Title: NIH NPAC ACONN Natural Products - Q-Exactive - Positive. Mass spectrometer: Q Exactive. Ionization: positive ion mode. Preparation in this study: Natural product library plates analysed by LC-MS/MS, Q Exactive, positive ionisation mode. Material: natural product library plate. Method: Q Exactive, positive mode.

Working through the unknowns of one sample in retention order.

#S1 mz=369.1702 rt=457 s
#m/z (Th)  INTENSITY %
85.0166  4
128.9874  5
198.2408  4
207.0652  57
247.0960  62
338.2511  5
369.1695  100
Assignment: Tentatively COc1cc(OC)c2c(c1C=CC(C)(C)O)OC(c1ccccc1)CC2=O or a related isomer (C22H24O5, [M+H]+).
Ranked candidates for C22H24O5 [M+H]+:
COc1cc(OC)c2c(c1C=CC(C)(C)O)OC(c1ccccc1)CC2=O (0.45)
none of these (0.55)
Fragment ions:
369.1695 C22H25O5+ (precursor)
247.0960 C14H15O4+
207.0652 C11H11O4+

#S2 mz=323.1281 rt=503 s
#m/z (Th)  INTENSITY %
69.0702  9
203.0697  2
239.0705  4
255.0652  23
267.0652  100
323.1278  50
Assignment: Tentatively neobavaisoflavone, CC(C)=CCc1cc(-c2coc3cc(O)ccc3c2=O)ccc1O or a related isomer (C20H18O4, [M+H]+). Class: Isoflavonoids.
Ranked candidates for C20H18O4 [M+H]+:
neobavaisoflavone, CC(C)=CCc1cc(-c2coc3cc(O)ccc3c2=O)ccc1O (0.37)
none of these (0.63)
Fragment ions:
323.1278 C20H19O4+ (precursor)
267.0652 C16H11O4+ loss of C4H8
255.0652 C15H11O4+ loss of C5H8
69.0702 C5H9+

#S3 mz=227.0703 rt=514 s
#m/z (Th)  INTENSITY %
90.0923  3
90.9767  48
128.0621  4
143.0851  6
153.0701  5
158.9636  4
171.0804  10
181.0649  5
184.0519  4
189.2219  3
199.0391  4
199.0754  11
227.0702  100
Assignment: Ion formula C14H11O3+; adduct and structure open.

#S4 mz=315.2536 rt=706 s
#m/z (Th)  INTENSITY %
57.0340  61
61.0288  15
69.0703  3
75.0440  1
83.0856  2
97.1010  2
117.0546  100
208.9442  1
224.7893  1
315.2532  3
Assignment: Candidate ion formulas, none certain: C18H35O4+, score 0.81. If right, neutral C18H34O4, [M+H]+. Assuming C18H35O4+: peaks explained: 117.0546 C5H9O3+, 61.0288 C2H5O2+, 57.0340 C3H5O+. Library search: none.

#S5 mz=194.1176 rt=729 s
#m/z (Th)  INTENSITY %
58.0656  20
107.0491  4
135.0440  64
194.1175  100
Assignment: Tentatively (4-carboxyphenyl)methyl-trimethylazanium, C[N+](C)(C)Cc1ccc(C(=O)O)cc1 (C11H16NO2, [M]+).
Ranked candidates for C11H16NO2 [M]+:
(4-carboxyphenyl)methyl-trimethylazanium, C[N+](C)(C)Cc1ccc(C(=O)O)cc1 (0.58)
(3-carboxyphenyl)methyl-trimethylazanium, C[N+](C)(C)Cc1cccc(C(=O)O)c1 (0.06)
none of these (0.36)
Fragment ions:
194.1175 C11H16NO2+ (precursor)
135.0440 C8H7O2+ loss of C3H9N
107.0491 C7H7O+ loss of C4H9NO
58.0656 C3H8N+

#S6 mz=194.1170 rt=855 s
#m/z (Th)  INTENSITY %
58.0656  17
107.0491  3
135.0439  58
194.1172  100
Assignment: Tentatively (4-carboxyphenyl)methyl-trimethylazanium, C[N+](C)(C)Cc1ccc(C(=O)O)cc1 (C11H16NO2, [M]+).
Ranked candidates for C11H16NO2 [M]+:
(4-carboxyphenyl)methyl-trimethylazanium, C[N+](C)(C)Cc1ccc(C(=O)O)cc1 (0.58)
(3-carboxyphenyl)methyl-trimethylazanium, C[N+](C)(C)Cc1cccc(C(=O)O)c1 (0.06)
none of these (0.36)
Fragment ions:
194.1172 C11H16NO2+ (precursor)
135.0439 C8H7O2+ loss of C3H9N
107.0491 C7H7O+ loss of C4H9NO
58.0656 C3H8N+

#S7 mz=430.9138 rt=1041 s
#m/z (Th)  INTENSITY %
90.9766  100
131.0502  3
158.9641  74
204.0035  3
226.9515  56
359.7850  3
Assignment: Probably not a sample metabolite as such: salt cluster ion, C6H6O12Na7+.

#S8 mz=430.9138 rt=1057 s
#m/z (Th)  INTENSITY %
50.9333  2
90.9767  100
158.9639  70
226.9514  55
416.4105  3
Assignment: Probably not a sample metabolite as such: salt cluster ion, C6H6O12Na7+.

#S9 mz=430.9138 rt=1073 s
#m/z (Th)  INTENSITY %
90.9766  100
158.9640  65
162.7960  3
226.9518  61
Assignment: Probably not a sample metabolite as such: salt cluster ion, C6H6O12Na7+.

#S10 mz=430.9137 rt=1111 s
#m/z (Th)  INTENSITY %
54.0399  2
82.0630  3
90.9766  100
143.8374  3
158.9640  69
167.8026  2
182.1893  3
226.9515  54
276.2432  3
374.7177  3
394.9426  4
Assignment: Probably not a sample metabolite as such: salt cluster ion, C6H6O12Na7+.

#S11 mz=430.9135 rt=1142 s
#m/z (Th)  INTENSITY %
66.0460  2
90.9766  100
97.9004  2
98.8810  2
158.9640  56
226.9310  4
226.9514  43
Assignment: Probably not a sample metabolite as such: salt cluster ion, C6H6O12Na7+.

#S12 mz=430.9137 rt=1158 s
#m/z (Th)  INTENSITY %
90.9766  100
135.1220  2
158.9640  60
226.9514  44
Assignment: Probably not a sample metabolite as such: salt cluster ion, C6H6O12Na7+.
